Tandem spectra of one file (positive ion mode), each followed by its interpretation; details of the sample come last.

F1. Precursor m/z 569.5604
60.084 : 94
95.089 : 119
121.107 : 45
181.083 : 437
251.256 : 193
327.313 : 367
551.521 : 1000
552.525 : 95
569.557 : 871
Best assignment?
The ion is C35H73N2O3+. This ion alone may not settle the call. Retention 11.3 min.

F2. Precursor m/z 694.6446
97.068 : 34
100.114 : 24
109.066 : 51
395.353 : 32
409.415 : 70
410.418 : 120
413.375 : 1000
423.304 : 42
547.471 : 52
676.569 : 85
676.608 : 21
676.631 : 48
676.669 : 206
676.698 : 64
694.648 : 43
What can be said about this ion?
By mass alone: 109.066 C7H9O+. Tentative formulas, best first: C42H84N3O4+ 0.38. Retention 10.8 min.

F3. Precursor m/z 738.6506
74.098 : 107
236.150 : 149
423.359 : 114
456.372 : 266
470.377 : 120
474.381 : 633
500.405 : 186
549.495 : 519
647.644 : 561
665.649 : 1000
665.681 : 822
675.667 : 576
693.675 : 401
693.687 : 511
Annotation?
By mass alone: 74.098 C4H12N+. Tentative formulas, best first: C45H89NO4P+ 0.08. Retention 11.0 min.

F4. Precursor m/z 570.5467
266.284 : 126 (C18H36N+)
276.267 : 35
284.293 : 164 (C18H38NO+)
286.264 : 22
286.275 : 56 (C17H36NO2+)
534.524 : 63 (C35H68NO2+ (2 H2O lost))
552.535 : 1000 (C35H70NO3+ (H2O lost))
553.545 : 37
570.545 : 425 (precursor)
Annotation?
A weak lead: Cer 35:0;O3, C35H71NO4, [M+H]+. Estimated probability 0.51. Retention 11.0 min.

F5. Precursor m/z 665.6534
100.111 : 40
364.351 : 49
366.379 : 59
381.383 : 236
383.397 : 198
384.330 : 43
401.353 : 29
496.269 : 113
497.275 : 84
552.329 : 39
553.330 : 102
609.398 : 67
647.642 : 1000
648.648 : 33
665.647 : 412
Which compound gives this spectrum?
Mass differences fit H2O to 647.642. Tentative formulas, best first: C42H85N2O3+ 0.93. If right, neutral C42H84N2O3, [M+H]+. Assuming C42H85N2O3+: fragment formulas: 647.642 C42H83N2O2+, 383.397 C24H51N2O+, 381.383 C24H49N2O+. Retention 11.0 min.

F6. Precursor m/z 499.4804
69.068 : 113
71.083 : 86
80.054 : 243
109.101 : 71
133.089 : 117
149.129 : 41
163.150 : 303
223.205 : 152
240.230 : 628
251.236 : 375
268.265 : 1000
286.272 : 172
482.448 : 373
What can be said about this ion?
By mass alone: 69.068 C5H9+. Tentative formulas, best first: C30H63N2O3+ 0.34. Retention 10.8 min.

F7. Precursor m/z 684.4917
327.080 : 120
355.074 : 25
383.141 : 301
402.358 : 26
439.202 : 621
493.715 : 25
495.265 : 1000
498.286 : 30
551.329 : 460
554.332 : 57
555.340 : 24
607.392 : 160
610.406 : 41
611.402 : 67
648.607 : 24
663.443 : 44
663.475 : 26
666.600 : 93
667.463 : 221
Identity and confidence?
Mass differences fit NH3 to 667.463. Tentative formulas, best first: C40H66N3O6+ 0.17. Retention 10.8 min.

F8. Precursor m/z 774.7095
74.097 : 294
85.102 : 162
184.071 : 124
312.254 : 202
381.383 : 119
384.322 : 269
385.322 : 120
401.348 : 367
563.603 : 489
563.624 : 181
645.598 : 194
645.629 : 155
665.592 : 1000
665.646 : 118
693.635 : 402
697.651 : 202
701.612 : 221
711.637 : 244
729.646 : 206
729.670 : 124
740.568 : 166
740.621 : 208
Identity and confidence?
By mass alone: 85.102 C6H13+, 74.097 C4H12N+. Retention 11.0 min.

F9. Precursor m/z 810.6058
353.263 : 23
479.338 : 53 (C26H48NaO6+)
532.478 : 194
550.506 : 212
550.554 : 127 (C36H72NO2+)
725.551 : 130
725.581 : 65
810.599 : 1000 (precursor)
Identity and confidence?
Probably HexCer 38:1;O4, C44H85NO10, as [M+Na]+. This ion alone may not settle the call. Estimated probability 0.70. Retention 11.3 min.

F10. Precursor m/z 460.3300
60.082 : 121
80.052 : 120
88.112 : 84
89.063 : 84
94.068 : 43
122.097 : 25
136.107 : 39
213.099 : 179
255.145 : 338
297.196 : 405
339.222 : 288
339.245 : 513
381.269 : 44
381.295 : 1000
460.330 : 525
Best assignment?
By mass alone: 88.112 C5H14N+, 60.082 C3H10N+. Retention 11.4 min.

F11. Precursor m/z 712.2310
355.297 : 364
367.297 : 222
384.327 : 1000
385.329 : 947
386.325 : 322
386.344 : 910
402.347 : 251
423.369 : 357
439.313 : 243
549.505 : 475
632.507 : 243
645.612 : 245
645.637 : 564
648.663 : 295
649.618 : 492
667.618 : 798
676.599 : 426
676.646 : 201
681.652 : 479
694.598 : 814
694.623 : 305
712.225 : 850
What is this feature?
Not annotated. Retention 11.3 min.

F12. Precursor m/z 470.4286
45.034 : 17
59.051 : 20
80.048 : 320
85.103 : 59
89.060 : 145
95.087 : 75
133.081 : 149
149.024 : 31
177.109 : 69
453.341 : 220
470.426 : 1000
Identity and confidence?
By mass alone: 95.087 C7H11+, 89.060 C4H9O2+, 45.034 C2H5O+. Retention 11.3 min.

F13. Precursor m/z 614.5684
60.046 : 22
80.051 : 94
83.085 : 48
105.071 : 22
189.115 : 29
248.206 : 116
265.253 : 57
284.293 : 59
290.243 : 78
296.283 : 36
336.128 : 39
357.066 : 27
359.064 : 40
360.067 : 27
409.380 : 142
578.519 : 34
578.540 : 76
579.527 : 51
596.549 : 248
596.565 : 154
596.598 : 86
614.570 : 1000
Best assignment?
By mass alone: 105.071 C8H9+, 83.085 C6H11+, 80.051 C5H6N+, 60.046 C2H6NO+. Retention 11.6 min.

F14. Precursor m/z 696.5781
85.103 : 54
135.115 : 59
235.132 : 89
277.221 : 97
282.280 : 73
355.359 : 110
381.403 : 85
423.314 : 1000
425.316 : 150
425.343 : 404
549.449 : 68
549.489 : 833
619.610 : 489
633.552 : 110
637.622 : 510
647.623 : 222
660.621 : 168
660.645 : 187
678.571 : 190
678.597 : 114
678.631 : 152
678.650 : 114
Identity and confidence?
Ion formula probably C41H78NO7+. Retention 11.4 min.

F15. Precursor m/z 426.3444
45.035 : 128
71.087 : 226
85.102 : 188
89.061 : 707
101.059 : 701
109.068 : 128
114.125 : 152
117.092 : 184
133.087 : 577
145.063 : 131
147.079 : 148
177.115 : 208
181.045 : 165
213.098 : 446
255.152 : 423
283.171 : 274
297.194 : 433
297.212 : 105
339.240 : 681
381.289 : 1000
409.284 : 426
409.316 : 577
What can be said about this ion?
Mass differences fit NH3 to 409.316, C2H7N to 381.289. By mass alone: 85.102 C6H13+. Retention 11.5 min.

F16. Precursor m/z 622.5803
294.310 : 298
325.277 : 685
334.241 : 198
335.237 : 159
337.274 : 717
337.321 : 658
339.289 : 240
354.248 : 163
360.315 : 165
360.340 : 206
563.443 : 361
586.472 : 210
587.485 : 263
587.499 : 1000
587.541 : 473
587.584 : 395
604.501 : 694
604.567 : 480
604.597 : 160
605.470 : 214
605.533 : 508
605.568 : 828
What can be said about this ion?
Ion formula probably C39H76NO4+. Retention 11.2 min.

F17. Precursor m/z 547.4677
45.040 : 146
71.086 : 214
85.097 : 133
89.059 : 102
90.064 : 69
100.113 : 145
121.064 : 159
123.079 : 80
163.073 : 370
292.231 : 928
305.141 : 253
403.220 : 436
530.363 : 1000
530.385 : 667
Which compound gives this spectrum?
By mass alone: 100.113 C6H14N+, 89.059 C4H9O2+, 71.086 C5H11+. Retention 11.4 min.

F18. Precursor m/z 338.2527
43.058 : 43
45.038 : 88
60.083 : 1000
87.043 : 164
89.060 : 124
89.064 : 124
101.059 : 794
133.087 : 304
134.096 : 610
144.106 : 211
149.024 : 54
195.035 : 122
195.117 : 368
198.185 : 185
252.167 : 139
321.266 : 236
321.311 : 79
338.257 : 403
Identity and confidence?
By mass alone: 89.060 C4H9O2+, 87.043 C4H7O2+. Retention 11.2 min.

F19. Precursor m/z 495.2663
57.072 : 45
215.022 : 16
327.079 : 546 (C18H16O4P+)
383.140 : 591 (C22H24O4P+)
439.201 : 641 (C26H32O4P+ (C4H8 lost))
495.262 : 1000 (precursor)
Identity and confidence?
Tentatively tris(4-tert-butylphenyl) phosphate, CC(C)(C)c1ccc(OP(=O)(Oc2ccc(C(C)(C)C)cc2)Oc2ccc(C(C)(C)C)cc2)cc1 (C30H39O4P, [M+H]+). Class: Organic phosphoric acids and derivatives. Estimated probability 0.52. Retention 10.9 min.
Structure candidates for C30H39O4P [M+H]+, most likely first: tris(4-tert-butylphenyl) phosphate, CC(C)(C)c1ccc(OP(=O)(Oc2ccc(C(C)(C)C)cc2)Oc2ccc(C(C)(C)C)cc2)cc1, p=0.52; Tris(tert-butylphenyl) phosphate, CC(C)(C)c1ccccc1OP(=O)(Oc1ccccc1C(C)(C)C)Oc1ccccc1C(C)(C)C, p=0.09; tris[4-(2-methylpropyl)phenyl] phosphate, CC(C)Cc1ccc(OP(=O)(Oc2ccc(CC(C)C)cc2)Oc2ccc(CC(C)C)cc2)cc1, p=0.06; something else, p=0.33

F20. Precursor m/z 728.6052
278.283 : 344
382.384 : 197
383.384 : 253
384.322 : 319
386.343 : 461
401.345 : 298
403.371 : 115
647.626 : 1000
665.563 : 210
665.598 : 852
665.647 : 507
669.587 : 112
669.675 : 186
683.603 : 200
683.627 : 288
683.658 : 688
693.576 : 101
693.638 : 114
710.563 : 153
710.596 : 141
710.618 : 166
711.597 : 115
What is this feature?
Ion formula probably C42H82NO8+. Retention 11.4 min.

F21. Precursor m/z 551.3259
251.049 : 31
327.079 : 272 (C18H16O4P+)
327.095 : 49
383.141 : 334 (C22H24O4P+)
383.174 : 33
439.202 : 646 (C26H32O4P+)
495.263 : 1000 (C30H40O4P+ (C4H8 lost))
Best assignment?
Tentatively bis(2,4-ditert-butylphenyl) phenyl phosphate, CC(C)(C)c1ccc(OP(=O)(Oc2ccccc2)Oc2ccc(C(C)(C)C)cc2C(C)(C)C)c(C(C)(C)C)c1 (C34H47O4P, [M+H]+). Class: Organic phosphoric acids and derivatives. Estimated probability 0.55. Retention 10.9 min.
Structure candidates for C34H47O4P [M+H]+, most likely first: bis(2,4-ditert-butylphenyl) phenyl phosphate, CC(C)(C)c1ccc(OP(=O)(Oc2ccccc2)Oc2ccc(C(C)(C)C)cc2C(C)(C)C)c(C(C)(C)C)c1, p=0.55; something else, p=0.45

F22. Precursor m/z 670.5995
71.085 : 43 (C5H11+)
95.086 : 60 (C7H11+)
131.086 : 35 (C10H11+)
221.087 : 45
250.249 : 64
279.235 : 51 (C18H31O2+)
296.254 : 35
346.311 : 76 (C23H40NO+)
356.065 : 38
372.330 : 59
386.330 : 290 (C22H44NO4+)
387.336 : 80
388.349 : 40
388.362 : 90
403.368 : 123
591.471 : 210
591.498 : 37
634.558 : 308
652.566 : 338
652.591 : 570 (C40H78NO5+ (H2O lost))
653.594 : 156
670.596 : 1000 (precursor)
Best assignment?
Ion formula probably C40H80NO6+. Estimated probability 0.88. Retention 11.5 min.

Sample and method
Source given for the study: unidentified soil organisms
MS platform: TripleTOF 5600
Material: soil
Method: positive mode, TripleTOF 5600
Data set: Nitrogen deposition soil samples
Keywords: untargeted soil metabolomics
